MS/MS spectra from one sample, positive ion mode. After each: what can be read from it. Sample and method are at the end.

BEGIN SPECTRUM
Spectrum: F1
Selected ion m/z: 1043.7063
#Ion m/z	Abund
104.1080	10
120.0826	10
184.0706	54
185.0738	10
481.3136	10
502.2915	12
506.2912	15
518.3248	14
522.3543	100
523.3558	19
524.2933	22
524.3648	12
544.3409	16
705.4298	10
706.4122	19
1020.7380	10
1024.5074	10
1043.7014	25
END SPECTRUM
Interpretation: Best ion formula, uncertain: C52H105N2O14P2+. A better scan would help confirm this. Some main peaks are unassigned, so the spectrum may be mixed. Eluted at 6.9 min.

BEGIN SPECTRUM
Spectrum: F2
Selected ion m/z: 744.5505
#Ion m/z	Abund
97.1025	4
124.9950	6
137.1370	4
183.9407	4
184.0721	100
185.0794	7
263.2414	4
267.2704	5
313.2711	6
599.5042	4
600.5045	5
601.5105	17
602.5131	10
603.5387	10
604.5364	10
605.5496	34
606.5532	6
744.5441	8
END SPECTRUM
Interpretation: Best ion formula, uncertain: C41H79NO8P+. Eluted at 9.6 min.
Fragment ions: 599.5042: C39H67O4+; 602.5131: C38H68NO4+; 605.5496: C39H73O4+; 744.5441: C41H79NO8P+ precursor

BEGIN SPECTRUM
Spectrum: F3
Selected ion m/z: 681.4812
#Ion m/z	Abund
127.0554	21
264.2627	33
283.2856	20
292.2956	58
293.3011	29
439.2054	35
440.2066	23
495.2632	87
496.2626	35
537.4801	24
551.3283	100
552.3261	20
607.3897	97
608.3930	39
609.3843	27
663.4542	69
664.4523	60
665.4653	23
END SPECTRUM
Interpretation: Best ion formula, uncertain: C42H67NO4P+. The selected precursor is its M+1 isotope peak. Eluted at 11.0 min.

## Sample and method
Source given for the study: Pseudomonas aeruginosa group
MS platform: maXis
Material: sputum culture in artificial CF medium
Setting: pH 8.5
Study: WinCF pH Experiments
MassIVE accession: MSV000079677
